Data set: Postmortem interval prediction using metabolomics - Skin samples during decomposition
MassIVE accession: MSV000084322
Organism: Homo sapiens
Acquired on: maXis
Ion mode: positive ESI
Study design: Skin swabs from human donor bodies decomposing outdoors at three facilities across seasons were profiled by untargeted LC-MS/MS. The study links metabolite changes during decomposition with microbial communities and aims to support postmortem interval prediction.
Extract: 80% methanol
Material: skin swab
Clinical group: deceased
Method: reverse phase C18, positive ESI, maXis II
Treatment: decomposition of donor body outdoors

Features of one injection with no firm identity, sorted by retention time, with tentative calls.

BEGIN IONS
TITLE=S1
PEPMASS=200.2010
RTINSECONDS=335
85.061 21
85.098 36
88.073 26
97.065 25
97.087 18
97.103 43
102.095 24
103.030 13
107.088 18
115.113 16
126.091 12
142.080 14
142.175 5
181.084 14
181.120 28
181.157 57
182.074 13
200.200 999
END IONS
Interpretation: Tentative composition C12H26NO+. A better scan would help confirm this.

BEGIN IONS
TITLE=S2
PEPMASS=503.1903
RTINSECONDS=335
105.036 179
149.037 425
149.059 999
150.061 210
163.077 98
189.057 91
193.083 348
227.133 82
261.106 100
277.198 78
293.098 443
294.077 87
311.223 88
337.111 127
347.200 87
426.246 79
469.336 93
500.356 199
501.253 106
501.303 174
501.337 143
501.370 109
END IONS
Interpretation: The ion is C26H31O10+. A better scan would help confirm this.

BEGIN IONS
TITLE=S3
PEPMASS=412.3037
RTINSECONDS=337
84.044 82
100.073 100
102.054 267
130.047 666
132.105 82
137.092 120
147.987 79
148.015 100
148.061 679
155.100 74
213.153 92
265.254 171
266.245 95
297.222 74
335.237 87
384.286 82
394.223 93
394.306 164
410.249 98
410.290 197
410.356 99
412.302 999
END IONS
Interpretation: Ion C23H42NO5+, likely [M+H]+ of C23H41NO5; structure open.

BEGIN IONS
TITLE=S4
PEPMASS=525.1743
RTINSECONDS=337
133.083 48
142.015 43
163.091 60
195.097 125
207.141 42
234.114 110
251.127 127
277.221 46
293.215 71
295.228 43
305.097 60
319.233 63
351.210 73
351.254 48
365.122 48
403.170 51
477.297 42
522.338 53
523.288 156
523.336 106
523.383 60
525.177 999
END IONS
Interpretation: The ion is C26H30NaO10+. Another ion of the same compound would help confirm this.

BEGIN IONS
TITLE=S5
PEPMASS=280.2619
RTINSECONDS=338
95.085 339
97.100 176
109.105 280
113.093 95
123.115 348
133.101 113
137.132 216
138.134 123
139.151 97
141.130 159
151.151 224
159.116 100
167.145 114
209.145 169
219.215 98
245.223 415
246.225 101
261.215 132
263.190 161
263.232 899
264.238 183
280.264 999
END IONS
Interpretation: Tentative composition C18H34NO+.

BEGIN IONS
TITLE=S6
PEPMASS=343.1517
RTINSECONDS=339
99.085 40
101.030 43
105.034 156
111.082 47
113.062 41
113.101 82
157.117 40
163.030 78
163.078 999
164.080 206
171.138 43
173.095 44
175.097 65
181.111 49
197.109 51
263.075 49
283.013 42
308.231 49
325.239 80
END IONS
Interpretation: Tentative composition C20H23O5+. Much of the strong signal is not assigned to this ion.

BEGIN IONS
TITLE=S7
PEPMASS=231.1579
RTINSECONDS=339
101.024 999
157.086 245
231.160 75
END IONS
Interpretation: Likely Dibutyl succinate, CCCCOC(=O)CCC(=O)OCCCC (C12H22O4, [M+H]+). Likely class: Fatty Acyls. Estimated probability 0.82.
Possible structures for C12H22O4 [M+H]+ (probability): Dibutyl succinate, CCCCOC(=O)CCC(=O)OCCCC, p=0.82; not listed, p=0.18
Assigned peaks: 101.024 C4H5O3+; 157.086 C8H13O3+ (*C(=O)CCC(=O)OCCCC); 231.160 C12H23O4+ precursor

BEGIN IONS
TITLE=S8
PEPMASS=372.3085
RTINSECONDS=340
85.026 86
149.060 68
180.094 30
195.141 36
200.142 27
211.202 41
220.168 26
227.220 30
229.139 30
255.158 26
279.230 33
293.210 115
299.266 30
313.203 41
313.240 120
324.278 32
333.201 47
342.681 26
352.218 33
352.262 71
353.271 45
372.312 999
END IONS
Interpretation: Tentative composition C21H42NO4+. Another ion of the same compound would help confirm this.

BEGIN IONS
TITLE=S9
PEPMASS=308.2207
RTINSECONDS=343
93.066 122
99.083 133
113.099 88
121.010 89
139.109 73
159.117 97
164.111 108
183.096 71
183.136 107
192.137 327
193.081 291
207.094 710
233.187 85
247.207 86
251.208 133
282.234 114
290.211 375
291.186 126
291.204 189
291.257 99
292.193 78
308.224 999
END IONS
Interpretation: The ion is C18H30NO3+. A better scan would help confirm this.

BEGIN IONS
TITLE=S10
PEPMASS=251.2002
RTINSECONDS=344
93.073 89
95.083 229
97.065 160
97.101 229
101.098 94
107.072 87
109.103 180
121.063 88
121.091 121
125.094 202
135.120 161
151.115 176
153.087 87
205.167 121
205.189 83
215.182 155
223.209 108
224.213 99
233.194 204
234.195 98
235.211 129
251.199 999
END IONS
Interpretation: Tentative composition C16H27O2+. A better scan would help confirm this.

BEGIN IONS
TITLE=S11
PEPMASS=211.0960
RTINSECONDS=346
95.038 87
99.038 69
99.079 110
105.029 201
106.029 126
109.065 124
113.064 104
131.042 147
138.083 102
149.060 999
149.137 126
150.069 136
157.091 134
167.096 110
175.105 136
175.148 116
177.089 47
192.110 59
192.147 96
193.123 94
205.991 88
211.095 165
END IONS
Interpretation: Ion C11H15O4+, likely [M+H]+ of C11H14O4; structure open. A better scan would help confirm this. Estimated probability 0.82.
Possible structures for C11H14O4 [M+H]+ (probability): 2-(2-Hydroxyethoxy)ethyl benzoate, O=C(OCCOCCO)c1ccccc1, p=0.22; 2-(methoxymethoxy)ethyl benzoate, COCOCCOC(=O)c1ccccc1, p=0.04; not listed, p=0.74
Assigned peaks: 99.079 C6H11O+; 109.065 C7H9O+; 149.060 C9H9O2+ loss of C2H6O2; 211.095 C11H15O4+ precursor

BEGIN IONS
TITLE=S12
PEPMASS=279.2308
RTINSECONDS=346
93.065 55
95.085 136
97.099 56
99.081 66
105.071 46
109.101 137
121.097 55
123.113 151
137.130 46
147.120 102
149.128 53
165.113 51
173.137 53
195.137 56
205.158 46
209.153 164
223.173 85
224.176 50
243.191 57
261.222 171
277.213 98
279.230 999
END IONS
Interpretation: Tentatively the lipid FA 18:3 (C18H30O2, [M+H]+).

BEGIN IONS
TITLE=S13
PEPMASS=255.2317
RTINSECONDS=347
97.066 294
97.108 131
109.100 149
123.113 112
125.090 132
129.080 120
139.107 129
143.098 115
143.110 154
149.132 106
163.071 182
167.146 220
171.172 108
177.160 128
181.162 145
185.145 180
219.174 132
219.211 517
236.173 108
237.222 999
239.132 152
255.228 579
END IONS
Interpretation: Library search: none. Tentative formulas, best first: C16H31O2+ (score 0.75, explains 31%). If C16H31O2+: main product ions: 237.222 C16H29O+, 219.211 C16H27+, 109.100 C8H13+, 97.066 C6H9O+. Losses from the precursor: H2O to 237.222, 2 H2O to 219.211.

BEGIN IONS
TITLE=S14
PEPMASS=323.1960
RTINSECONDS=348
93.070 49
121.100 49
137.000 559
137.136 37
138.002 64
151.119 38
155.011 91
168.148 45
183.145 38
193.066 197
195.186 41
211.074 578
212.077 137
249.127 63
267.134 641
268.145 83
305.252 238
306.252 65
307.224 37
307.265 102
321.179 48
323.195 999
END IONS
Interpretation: Tentative composition C15H32O5P+. Estimated probability 0.66.
Possible structures for C15H31O5P [M+H]+ (probability): butyl 3-dibutoxyphosphorylpropanoate, CCCCOC(=O)CCP(=O)(OCCCC)OCCCC, p=0.42; butyl 2-dibutoxyphosphorylpropanoate, CCCCOC(=O)C(C)P(=O)(OCCCC)OCCCC, p=0.07; not listed, p=0.51
Assigned peaks: 93.070 C7H9+; 121.100 C9H13+; 137.000 C3H6O4P+; 155.011 C3H8O5P+; 211.074 C7H16O5P+; 249.127 C11H22O4P+ loss of C4H10O; 267.134 C11H24O5P+ loss of C4H8; 323.195 C15H32O5P+ precursor

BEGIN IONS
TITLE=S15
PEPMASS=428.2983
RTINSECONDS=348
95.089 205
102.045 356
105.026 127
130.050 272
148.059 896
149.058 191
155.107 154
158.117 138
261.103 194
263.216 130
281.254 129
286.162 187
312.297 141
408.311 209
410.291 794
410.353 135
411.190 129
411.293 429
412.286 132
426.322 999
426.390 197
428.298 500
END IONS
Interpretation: Tentative composition C23H42NO6+.

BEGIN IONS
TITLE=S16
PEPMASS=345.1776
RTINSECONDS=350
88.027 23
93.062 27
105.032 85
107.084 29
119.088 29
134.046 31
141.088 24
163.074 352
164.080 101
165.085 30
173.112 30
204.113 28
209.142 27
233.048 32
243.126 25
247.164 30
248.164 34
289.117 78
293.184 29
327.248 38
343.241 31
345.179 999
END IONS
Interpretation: Tentative composition C19H25N2O4+. A better scan would help confirm this. Estimated probability 0.77.
Assigned peaks: 105.032 C7H5O+; 107.084 C8H11+; 134.046 C4H8NO4+; 163.074 C10H11O2+; 248.164 C15H22NO2+ loss of C4H3NO2; 289.117 C15H17N2O4+ loss of C4H8; 345.179 C19H25N2O4+ precursor

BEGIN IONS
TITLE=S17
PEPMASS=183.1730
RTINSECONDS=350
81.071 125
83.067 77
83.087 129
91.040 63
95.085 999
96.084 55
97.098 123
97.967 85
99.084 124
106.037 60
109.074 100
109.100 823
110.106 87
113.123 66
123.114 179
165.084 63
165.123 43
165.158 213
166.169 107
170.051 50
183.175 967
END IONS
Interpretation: [M+H-H2O]+ of C12H24O2; a weak lead is Dodecanoic acid, CCCCCCCCCCCC(=O)O or something close to it. A better scan would help confirm this. Estimated probability 0.58.
Possible structures for C12H24O2 [M+H-H2O]+ (probability): Dodecanoic acid, CCCCCCCCCCCC(=O)O, p=0.58; not listed, p=0.42
Assigned peaks: 81.071 C6H9+; 95.085 C7H11+ loss of C5H12O; 109.100 C8H13+ loss of C4H10O; 183.175 C12H23O+ precursor

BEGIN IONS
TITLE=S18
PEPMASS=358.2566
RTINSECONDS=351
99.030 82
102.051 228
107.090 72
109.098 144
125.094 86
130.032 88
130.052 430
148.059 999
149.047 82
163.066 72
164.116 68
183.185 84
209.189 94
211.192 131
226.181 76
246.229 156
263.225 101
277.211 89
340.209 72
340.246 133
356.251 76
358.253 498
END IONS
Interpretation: [M+H]+ of C19H35NO5; a weak lead is 2-(tetradecanoylamino)pentanedioic acid, CCCCCCCCCCCCCC(=O)NC(CCC(=O)O)C(=O)O or something close to it. Likely class: Carboxylic acids and derivatives. Estimated probability 0.57.
Possible structures for C19H35NO5 [M+H]+ (probability): 2-(tetradecanoylamino)pentanedioic acid, CCCCCCCCCCCCCC(=O)NC(CCC(=O)O)C(=O)O, p=0.43; 4-amino-5-oxo-5-tetradecanoyloxypentanoic acid, CCCCCCCCCCCCCC(=O)OC(=O)C(N)CCC(=O)O, p=0.04; not listed, p=0.53
Assigned peaks: 148.059 C5H10NO4+; 209.189 C14H25O+; 226.181 C13H24NO2+; 340.246 C19H34NO4+ loss of H2O

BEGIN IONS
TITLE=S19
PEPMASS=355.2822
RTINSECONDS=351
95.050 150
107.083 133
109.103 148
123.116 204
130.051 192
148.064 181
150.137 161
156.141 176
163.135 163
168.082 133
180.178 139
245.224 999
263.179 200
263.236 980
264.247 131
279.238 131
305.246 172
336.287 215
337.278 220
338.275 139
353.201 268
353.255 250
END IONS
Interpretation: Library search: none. No formula scored well.

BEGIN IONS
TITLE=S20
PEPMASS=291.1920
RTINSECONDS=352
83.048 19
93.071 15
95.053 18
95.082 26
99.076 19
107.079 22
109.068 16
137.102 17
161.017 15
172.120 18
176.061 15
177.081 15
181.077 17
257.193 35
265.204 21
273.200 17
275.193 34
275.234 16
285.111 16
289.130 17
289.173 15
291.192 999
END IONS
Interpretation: Tentative composition C18H27O3+. A better scan would help confirm this.

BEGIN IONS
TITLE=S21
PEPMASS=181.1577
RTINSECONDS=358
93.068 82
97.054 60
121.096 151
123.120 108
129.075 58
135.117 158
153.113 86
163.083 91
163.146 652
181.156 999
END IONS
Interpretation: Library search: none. No formula scored well. Losses from the precursor: C2H6O to 135.117.

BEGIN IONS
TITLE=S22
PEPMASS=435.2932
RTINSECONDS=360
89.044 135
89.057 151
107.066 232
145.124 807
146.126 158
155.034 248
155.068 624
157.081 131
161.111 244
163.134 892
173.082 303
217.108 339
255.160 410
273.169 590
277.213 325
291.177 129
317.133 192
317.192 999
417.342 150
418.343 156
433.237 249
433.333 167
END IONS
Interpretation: The ion is C22H43O8+. A better scan would help confirm this. Much of the strong signal is not assigned to this ion.
